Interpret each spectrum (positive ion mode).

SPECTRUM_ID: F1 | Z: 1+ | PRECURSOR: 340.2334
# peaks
(87.0444, 102) <C4H7O2+>
(89.0598, 655) <C4H9O2+>
(99.0440, 32)
(101.0598, 96) <C5H9O2+>
(117.0546, 70) <C5H9O3+>
(129.0909, 58) <C7H13O2+>
(133.0860, 338) <C6H13O3+>
(155.1069, 210) <C9H15O2+>
(177.1123, 277) <C8H17O4+>
(305.1387, 49)
(305.1957, 259) <C15H29O6+ (H2O + NH3 lost)>
(317.1128, 1000)
(323.1480, 57)
(335.1228, 212)
END
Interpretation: Likely formula C15H30O7 ([M+NH4]+, ion C15H34NO7+). A better scan would help confirm this. (p = 0.89). It comes off at 5.7 min.

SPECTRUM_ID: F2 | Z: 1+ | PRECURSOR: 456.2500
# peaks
(91.0544, 38) <C7H7+>
(105.0103, 162)
(107.0858, 40) <C8H11+>
(124.0759, 165) <C7H10NO+>
(131.0854, 43) <C10H11+>
(142.0864, 446) <C7H12NO2+>
(147.1172, 44) <C11H15+>
(214.1444, 101) <C11H20NO3+>
(316.2283, 65) <C20H30NO2+>
(334.2378, 745)
(384.2523, 42) <C24H34NO3+ (CN2O2 lost)>
(420.2307, 180)
(438.2411, 592) <C25H32N3O4+ (H2O lost)>
(456.2517, 1000) <precursor>
END
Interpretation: Ion formula probably C25H34N3O5+. A better scan would help confirm this. (p = 0.72). It comes off at 5.7 min.

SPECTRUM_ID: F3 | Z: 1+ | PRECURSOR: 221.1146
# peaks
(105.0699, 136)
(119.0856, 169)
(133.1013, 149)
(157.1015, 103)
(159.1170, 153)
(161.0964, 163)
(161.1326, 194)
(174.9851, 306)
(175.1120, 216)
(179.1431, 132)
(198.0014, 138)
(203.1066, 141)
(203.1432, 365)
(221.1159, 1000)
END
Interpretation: Composition C11H18NaO3+; not identified further. A better scan would help confirm this. It comes off at 5.8 min.

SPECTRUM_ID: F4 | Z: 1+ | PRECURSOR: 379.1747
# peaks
(107.0860, 66) <C8H11+>
(109.0649, 80) <C7H9O+>
(123.0804, 64) <C8H11O+>
(173.0959, 62) <C12H13O+>
(181.0862, 74) <C10H13O3+>
(269.1536, 76) <C18H21O2+>
(291.1572, 76)
(297.1490, 78) <C19H21O3+ (CH6O4 lost)>
(315.1588, 129) <C19H23O4+ (CH2O2 + H2O lost)>
(333.1336, 67) <C18H21O6+ (C2H6O lost)>
(333.1698, 55) <C19H25O5+ (CH2O2 lost)>
(343.1544, 118) <C20H23O5+ (2 H2O lost)>
(361.1631, 142)
(379.1737, 1000) <precursor>
END
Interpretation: Likely formula C20H26O7 ([M+H]+, ion C20H27O7+). (p = 0.92). It comes off at 5.8 min.

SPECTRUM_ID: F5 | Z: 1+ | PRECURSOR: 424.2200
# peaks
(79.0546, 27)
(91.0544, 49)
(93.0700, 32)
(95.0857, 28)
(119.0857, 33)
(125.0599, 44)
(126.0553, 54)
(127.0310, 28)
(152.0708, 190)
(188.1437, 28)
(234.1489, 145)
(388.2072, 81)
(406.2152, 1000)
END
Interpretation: By mass alone: 152.0708 C8H10NO2+, 126.0553 C6H8NO2+. No confident formula. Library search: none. It comes off at 5.7 min.

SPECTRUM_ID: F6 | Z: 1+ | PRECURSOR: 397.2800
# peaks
(89.0598, 652) <C4H9O2+>
(101.0600, 222) <C5H9O2+>
(103.0755, 1000) <C5H11O2+>
(107.0856, 140) <C8H11+>
(109.0648, 142) <C7H9O+>
(117.0910, 187) <C6H13O2+>
(123.0806, 182) <C8H11O+>
(147.1017, 233) <C7H15O3+>
(161.1178, 248) <C8H17O3+>
(315.1600, 185)
(333.1338, 134)
(361.1660, 179)
(379.1769, 163)
(379.2617, 163)
END
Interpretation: Likely formula C19H40O8 ([M+H]+, ion C19H41O8+). (p = 0.79). It comes off at 5.8 min.

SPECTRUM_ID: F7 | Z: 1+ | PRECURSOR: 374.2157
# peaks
(109.0649, 31) <C7H9O+>
(111.0805, 19) <C7H11O+>
(123.0803, 28) <C8H11O+>
(135.0804, 23) <C9H11O+>
(153.0909, 25) <C9H13O2+>
(155.0706, 20) <C8H11O3+>
(169.0861, 55) <C9H13O3+>
(195.1017, 23) <C11H15O3+>
(213.1118, 19)
(255.1568, 82) <C12H24NaO4+>
(271.1516, 20) <C12H24NaO5+>
(313.1982, 230) <C15H30NaO5+ (CH3NO2 lost)>
(339.1810, 15)
(374.2160, 1000) <precursor>
END
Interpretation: Likely formula C16H33NO7 ([M+Na]+, ion C16H33NNaO7+). Another ion of the same compound would help confirm this. (p = 0.72). It comes off at 5.7 min.

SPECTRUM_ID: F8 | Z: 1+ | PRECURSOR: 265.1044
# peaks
(123.0805, 57) <C8H11O+>
(159.1169, 80)
(161.0961, 72) <C11H13O+>
(177.0906, 67) <C11H13O2+ (CH5NaO3 lost)>
(177.1280, 58)
(187.1120, 117)
(201.1272, 95)
(205.1217, 82)
(219.0998, 322) <C11H16NaO3+ (CH2O2 lost)>
(219.1378, 104)
(229.1230, 66)
(247.0953, 93) <C12H16NaO4+ (H2O lost)>
(247.1328, 134)
(265.1049, 1000) <precursor>
END
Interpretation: Ion formula probably C12H18NaO5+. (p = 0.59). It comes off at 5.8 min.

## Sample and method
Organism or sample type: Pseudo-nitzschia multiseries
MS platform: Q-Exactive
Study design: Untargeted metabolomics of dissolved organic matter from cultures of five Pseudo-nitzschia species and from coastal seawater samples. Cultures were sampled as filtered (DOM) or unfiltered material, alongside culture medium and procedure blanks.
Run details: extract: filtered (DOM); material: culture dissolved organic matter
Data set: Pseudonitzschia Metabolomes
